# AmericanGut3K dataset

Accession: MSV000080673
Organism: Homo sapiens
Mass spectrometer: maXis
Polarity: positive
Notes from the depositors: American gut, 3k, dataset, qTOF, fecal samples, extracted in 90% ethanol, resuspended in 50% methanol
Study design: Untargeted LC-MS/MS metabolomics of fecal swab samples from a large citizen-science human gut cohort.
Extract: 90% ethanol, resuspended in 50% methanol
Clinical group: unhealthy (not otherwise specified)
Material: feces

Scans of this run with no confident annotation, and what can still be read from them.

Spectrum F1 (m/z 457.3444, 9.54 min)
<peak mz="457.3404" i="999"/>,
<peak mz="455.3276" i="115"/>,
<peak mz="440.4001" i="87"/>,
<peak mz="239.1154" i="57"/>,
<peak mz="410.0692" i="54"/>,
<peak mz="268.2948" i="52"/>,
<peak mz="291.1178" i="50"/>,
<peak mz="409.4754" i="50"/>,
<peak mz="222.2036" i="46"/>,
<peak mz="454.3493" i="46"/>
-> Best ion formula, uncertain: C28H45N2O3+. This scan alone may not settle the call.

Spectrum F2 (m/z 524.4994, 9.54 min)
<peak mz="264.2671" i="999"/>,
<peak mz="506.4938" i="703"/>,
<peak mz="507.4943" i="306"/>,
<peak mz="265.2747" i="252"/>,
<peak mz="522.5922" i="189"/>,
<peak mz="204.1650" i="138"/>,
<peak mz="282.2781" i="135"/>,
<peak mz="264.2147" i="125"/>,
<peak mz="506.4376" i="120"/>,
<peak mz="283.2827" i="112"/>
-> Not annotated.

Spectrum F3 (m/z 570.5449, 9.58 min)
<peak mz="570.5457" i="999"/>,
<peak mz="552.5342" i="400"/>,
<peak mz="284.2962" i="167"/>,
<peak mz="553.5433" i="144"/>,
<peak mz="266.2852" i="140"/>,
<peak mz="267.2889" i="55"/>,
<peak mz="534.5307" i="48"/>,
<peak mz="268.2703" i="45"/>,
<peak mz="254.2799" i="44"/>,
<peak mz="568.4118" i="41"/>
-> Likely the lipid Cer 35:0;O3 (C35H71NO4, [M+H]+). Estimated probability 0.74.

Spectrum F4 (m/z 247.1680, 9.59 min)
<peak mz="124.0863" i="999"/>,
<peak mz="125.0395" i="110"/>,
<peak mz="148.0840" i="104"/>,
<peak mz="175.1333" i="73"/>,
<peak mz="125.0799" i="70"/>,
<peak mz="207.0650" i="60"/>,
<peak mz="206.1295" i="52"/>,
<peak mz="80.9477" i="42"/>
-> Best ion formula, uncertain: C12H19N6+. This scan alone may not settle the call. Estimated probability 0.77.

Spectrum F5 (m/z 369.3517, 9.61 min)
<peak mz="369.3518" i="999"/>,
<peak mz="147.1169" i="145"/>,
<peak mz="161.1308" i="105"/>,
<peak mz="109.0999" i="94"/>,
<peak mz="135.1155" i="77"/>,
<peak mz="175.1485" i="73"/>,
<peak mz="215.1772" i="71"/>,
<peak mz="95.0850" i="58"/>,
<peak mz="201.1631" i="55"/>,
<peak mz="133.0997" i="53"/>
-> [M+H-H2O]+ of C27H46O; probably Cholesterol, CC(C)CCCC(C)C1CCC2C3CC=C4CC(O)CCC4(C)C3CCC12C or a near isomer. This scan alone may not settle the call. Estimated probability 0.87.
Candidates, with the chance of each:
- Cholesterol, CC(C)CCCC(C)C1CCC2C3CC=C4CC(O)CCC4(C)C3CCC12C as [M+H-H2O]+ 0.39
- CCCCCCC(C)C1CCC2C3CC=C4CC(O)CCC4(C)C3CCC12C as [M+H-H2O]+ 0.07
- CC(C)CCCC(C)C1CCC2C3CC(O)C4=CCCCC4(C)C3CCC12C as [M+H-H2O]+ 0.06
- 5-beta-cholestan-3-beta,6-beta-diol, CC(C)CCCC(C)C1CCC2C3CC(O)C4CC(O)CCC4(C)C3CCC12C as [M+H-2H2O]+ 0.06
- not listed 0.42

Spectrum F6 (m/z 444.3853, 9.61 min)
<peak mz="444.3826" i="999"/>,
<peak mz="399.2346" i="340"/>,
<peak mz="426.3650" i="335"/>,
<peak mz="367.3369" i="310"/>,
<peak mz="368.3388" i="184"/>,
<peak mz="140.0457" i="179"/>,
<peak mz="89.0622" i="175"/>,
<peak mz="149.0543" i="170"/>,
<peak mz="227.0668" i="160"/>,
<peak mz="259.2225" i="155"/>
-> Best ion formula, uncertain: C29H50NO2+. This scan alone may not settle the call.

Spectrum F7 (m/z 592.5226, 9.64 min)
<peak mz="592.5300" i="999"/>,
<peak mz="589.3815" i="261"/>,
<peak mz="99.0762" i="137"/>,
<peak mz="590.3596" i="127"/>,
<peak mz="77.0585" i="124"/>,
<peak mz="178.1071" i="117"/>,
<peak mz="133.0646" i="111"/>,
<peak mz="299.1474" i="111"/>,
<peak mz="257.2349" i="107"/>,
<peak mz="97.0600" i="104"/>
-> By mass alone: 77.0585 C3H9O2+.

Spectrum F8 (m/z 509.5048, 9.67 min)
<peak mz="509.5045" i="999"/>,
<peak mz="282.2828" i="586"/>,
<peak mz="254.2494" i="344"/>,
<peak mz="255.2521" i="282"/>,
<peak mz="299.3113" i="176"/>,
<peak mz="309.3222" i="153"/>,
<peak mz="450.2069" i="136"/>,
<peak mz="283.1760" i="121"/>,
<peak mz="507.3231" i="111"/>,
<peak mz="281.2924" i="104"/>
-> Best ion formula, uncertain: C32H65N2O2+. This scan alone may not settle the call.

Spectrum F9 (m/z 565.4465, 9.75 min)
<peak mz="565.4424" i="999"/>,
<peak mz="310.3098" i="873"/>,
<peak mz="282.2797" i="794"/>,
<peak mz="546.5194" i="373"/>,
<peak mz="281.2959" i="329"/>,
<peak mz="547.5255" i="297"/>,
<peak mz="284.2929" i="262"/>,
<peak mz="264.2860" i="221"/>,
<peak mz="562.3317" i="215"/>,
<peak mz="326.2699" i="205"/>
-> Best ion formula, uncertain: C32H62NaO6+. Another ion of the same compound would help confirm this. Some main peaks are unassigned, so the spectrum may be mixed.

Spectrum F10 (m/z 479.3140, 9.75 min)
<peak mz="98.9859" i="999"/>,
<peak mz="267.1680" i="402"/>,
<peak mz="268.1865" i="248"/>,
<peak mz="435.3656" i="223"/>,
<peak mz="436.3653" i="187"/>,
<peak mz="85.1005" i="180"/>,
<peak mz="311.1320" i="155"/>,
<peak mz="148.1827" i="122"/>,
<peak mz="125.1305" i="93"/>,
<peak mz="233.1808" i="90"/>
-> By mass alone: 85.1005 C6H13+.

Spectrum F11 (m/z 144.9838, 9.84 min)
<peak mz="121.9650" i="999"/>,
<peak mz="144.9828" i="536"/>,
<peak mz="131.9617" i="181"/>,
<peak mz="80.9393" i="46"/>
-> Best ion formula, uncertain: C5H2N2NaS+. This scan alone may not settle the call. Some main peaks are unassigned, so the spectrum may be mixed.

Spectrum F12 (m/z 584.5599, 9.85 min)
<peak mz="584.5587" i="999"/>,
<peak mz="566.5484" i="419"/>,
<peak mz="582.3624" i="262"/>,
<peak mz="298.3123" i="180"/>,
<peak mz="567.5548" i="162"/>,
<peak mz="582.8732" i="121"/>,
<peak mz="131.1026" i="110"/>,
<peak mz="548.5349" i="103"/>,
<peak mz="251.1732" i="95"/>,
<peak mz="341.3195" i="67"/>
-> Best ion formula, uncertain: C36H74NO4+.

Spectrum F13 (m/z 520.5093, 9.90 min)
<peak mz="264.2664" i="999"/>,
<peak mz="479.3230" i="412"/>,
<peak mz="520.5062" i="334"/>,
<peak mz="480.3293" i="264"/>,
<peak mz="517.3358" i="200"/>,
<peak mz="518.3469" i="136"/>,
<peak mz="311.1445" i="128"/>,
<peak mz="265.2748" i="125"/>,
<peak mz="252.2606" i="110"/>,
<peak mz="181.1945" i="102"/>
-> The ion is C34H66NO2+.

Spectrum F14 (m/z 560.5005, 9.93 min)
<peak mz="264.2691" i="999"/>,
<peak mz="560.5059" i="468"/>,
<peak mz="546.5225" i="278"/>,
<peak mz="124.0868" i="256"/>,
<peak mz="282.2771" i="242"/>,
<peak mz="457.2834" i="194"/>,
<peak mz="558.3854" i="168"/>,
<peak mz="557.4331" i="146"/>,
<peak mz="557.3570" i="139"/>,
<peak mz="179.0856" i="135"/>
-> The ion is C36H66NO3+. This scan alone may not settle the call.

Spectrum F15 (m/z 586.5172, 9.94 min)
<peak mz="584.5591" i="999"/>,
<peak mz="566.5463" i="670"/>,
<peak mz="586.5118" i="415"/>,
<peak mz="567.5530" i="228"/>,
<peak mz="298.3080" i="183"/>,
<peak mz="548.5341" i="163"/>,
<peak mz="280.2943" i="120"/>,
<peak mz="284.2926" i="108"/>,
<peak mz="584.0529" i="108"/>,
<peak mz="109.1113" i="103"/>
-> Best ion formula, uncertain: C38H68NO3+. This scan alone may not settle the call. Some main peaks are unassigned, so the spectrum may be mixed.

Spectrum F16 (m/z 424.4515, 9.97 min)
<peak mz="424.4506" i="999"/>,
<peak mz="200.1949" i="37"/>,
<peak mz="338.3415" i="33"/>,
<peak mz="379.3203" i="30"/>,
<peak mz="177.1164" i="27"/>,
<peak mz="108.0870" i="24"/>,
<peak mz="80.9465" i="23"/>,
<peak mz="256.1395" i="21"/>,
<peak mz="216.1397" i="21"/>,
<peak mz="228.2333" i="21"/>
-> Best ion formula, uncertain: C28H58NO+. This scan alone may not settle the call.

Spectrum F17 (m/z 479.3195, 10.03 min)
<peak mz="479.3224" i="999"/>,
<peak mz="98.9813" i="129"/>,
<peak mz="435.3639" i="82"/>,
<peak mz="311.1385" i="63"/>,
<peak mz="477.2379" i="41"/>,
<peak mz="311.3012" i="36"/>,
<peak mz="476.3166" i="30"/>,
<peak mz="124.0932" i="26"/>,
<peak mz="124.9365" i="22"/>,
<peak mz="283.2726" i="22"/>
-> Unassigned.

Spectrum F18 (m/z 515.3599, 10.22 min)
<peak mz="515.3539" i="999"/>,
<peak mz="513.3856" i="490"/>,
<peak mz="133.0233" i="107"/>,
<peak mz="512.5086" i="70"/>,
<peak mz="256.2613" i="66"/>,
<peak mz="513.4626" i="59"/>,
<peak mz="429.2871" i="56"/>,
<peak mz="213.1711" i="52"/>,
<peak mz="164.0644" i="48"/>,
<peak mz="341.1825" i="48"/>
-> Best ion formula, uncertain: C28H51O8+. This scan alone may not settle the call.

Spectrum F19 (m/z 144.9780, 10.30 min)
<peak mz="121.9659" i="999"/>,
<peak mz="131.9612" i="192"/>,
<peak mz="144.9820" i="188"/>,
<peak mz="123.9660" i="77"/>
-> Likely inorganic or metal-containing ion. Estimated probability 0.80.

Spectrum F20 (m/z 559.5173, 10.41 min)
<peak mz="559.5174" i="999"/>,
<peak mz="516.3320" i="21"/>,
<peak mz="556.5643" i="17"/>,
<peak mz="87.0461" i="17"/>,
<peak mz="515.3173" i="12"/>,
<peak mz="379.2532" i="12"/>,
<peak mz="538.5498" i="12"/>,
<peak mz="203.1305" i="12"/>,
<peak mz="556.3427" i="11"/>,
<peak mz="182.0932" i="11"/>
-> Best ion formula, uncertain: C34H68N2NaO2+. Another ion of the same compound would help confirm this.

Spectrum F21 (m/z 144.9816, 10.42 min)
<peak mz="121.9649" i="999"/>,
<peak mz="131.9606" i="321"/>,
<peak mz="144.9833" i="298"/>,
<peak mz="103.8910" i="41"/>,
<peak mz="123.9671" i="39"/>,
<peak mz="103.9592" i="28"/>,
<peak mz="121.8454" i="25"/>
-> Likely inorganic or metal-containing ion. Estimated probability 0.80.

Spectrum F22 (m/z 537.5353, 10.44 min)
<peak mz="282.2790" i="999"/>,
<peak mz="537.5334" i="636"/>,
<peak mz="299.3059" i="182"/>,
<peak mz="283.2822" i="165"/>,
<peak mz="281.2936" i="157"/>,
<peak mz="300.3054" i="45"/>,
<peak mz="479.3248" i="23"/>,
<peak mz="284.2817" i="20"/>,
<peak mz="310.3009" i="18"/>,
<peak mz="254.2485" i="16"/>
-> Tentatively N-[2-(hexadecanoylamino)ethyl]hexadecanamide, CCCCCCCCCCCCCCCC(=O)NCCNC(=O)CCCCCCCCCCCCCCC or a related isomer (C34H68N2O2, [M+H]+). Estimated probability 0.68.
Candidates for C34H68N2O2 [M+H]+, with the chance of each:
- N-[2-(hexadecanoylamino)ethyl]hexadecanamide, CCCCCCCCCCCCCCCC(=O)NCCNC(=O)CCCCCCCCCCCCCCC 0.68
- not listed 0.32
